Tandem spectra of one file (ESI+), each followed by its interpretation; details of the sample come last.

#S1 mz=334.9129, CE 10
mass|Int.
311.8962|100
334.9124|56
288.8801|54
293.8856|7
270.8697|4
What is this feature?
Reads as inorganic or metal-containing ion. (p = 0.80).

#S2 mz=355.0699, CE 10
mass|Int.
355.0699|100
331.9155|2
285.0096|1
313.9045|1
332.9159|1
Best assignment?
Reads as inorganic or metal-containing ion. (p = 0.65).

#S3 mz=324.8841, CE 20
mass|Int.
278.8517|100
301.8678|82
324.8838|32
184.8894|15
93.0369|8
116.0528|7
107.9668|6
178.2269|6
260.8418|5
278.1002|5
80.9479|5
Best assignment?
Reads as inorganic or metal-containing ion. (p = 0.80).

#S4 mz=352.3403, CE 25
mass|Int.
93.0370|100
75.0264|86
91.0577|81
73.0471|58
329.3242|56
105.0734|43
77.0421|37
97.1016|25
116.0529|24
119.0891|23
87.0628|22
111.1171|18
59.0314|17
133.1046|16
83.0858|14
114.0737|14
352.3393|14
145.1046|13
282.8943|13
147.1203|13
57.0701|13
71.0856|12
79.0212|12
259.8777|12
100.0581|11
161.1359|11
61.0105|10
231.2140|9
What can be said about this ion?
Fragments with one fitting formula: 111.1171 C8H15+, 97.1016 C7H13+, 83.0858 C6H11+, 71.0856 C5H11+, 57.0701 C4H9+.

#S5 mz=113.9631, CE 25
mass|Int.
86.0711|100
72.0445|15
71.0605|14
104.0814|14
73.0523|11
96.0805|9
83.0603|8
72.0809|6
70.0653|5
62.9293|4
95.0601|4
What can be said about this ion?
Not annotated.

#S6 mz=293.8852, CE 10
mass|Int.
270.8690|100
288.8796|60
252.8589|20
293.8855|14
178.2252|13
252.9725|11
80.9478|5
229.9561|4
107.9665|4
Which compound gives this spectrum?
Reads as inorganic or metal-containing ion. (p = 0.80).

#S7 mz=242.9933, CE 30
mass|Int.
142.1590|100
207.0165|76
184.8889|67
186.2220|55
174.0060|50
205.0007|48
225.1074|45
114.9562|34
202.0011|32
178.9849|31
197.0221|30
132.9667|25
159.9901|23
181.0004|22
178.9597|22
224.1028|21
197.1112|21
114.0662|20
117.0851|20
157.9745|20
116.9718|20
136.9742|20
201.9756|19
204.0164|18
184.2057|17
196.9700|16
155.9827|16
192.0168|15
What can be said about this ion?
Mass differences fit HCl to 207.0165.

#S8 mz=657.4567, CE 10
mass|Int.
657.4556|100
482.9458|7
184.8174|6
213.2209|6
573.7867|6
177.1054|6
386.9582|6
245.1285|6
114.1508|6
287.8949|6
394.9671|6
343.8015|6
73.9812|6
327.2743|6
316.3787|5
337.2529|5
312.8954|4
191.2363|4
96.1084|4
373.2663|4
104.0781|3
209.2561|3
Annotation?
The ion is C34H66NaO10+. Another ion of the same compound would help confirm this.

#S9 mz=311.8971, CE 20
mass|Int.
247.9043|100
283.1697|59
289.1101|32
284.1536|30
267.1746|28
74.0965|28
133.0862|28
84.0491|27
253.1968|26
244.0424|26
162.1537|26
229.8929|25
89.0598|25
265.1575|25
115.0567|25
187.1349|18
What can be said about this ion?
Fragments with one fitting formula: 89.0598 C4H9O2+, 74.0965 C4H12N+. Possible markers: 89.0598 (polyethylene glycol unit).

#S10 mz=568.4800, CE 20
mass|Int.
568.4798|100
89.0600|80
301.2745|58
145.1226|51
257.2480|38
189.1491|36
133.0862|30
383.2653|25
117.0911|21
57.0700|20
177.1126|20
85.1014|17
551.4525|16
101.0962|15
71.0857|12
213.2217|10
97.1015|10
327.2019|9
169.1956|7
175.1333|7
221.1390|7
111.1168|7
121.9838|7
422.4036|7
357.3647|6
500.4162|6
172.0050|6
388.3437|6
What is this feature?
Mass differences fit NH3 to 551.4525. Assigned ions: 301.2745 C18H37O3+, 257.2480 C16H33O2+, 189.1491 C10H21O3+, 145.1226 C8H17O2+. [M+NH4]+ of C30H62O8; a weak lead is CCCCCCCCCCCCOCCOCCOCCOCCOCCOCCOCCOCCCC or something close to it. Class: Organooxygen compounds. (p = 0.52).
Chance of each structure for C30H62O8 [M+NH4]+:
CCCCCCCCCCCCOCCOCCOCCOCCOCCOCCOCCOCCCC, p=23%
none of these, p=77%

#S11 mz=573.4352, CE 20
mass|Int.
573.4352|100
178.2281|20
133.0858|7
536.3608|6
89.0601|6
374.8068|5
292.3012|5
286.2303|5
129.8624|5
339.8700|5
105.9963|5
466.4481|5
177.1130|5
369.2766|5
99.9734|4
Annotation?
The ion is C30H62NaO8+. Another ion of the same compound would help confirm this.

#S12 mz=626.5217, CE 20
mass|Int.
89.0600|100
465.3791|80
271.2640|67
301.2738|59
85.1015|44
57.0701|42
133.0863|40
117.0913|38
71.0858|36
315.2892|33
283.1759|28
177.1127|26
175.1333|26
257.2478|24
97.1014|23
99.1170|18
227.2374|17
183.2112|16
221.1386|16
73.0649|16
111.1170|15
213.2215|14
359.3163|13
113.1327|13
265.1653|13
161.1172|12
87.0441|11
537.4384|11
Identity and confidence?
Fragments with one fitting formula: 133.0863 C6H13O3+, 117.0913 C6H13O2+, 89.0600 C4H9O2+, 85.1015 C6H13+, 57.0701 C4H9+. Possible markers: 133.0863 (polyethylene glycol unit), 89.0600 (polyethylene glycol unit).

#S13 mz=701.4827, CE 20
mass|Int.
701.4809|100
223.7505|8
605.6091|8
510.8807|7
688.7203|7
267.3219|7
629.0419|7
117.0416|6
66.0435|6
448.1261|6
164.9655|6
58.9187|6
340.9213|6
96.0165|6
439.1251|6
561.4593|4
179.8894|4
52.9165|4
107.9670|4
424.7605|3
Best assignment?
Tentative composition C36H70NaO11+. Another ion of the same compound would help confirm this.

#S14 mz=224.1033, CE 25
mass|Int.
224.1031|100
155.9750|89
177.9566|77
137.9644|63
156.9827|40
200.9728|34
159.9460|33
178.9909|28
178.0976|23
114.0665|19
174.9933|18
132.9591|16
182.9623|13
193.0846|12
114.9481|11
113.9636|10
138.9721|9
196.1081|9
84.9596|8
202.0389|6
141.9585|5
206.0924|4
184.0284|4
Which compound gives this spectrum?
Mass differences fit CH2O2 to 178.0976. Main product ions: 206.0924 C10H12N3O2+, 196.1081 C9H14N3O2+, 178.0976 C9H12N3O+, 114.0665 C4H8N3O+. Tentative composition C10H14N3O3+. Much of the strong signal is not assigned to this ion.

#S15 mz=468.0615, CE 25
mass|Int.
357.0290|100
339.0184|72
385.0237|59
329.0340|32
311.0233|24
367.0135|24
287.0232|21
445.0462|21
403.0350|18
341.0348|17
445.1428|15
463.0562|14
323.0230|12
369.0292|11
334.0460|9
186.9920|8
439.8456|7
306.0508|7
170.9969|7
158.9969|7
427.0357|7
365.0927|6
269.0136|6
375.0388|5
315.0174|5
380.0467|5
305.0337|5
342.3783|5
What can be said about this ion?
Mass differences fit C5H7NO3 to 339.0184.

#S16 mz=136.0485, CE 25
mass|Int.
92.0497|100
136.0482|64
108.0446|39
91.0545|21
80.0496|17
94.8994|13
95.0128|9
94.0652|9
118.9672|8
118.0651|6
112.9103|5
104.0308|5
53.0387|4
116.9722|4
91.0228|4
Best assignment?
Unknown.

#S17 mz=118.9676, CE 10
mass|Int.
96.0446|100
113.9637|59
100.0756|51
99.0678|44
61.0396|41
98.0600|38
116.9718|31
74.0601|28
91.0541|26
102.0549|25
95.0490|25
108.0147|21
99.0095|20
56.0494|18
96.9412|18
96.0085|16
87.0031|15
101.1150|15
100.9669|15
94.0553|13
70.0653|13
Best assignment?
Unassigned.

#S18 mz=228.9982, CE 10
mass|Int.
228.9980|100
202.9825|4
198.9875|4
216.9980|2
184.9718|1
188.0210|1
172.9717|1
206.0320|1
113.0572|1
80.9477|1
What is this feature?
Reads as inorganic or metal-containing ion. This scan alone may not settle the call. (p = 0.78).

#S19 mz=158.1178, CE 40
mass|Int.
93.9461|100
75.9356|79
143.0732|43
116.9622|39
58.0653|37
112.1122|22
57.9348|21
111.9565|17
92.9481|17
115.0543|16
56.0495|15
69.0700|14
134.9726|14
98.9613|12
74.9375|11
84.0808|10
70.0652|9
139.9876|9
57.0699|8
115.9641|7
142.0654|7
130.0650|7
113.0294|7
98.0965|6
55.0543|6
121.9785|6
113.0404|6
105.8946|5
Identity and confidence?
Mass differences fit CH2O2 to 112.1122. Fragment formulas: 112.1122 C7H14N+, 84.0808 C5H10N+, 70.0652 C4H8N+, 69.0700 C5H9+, 58.0653 C3H8N+, 56.0495 C3H6N+. Tentative composition C8H16NO2+.

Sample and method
Source given for the study: Homo sapiens
Study: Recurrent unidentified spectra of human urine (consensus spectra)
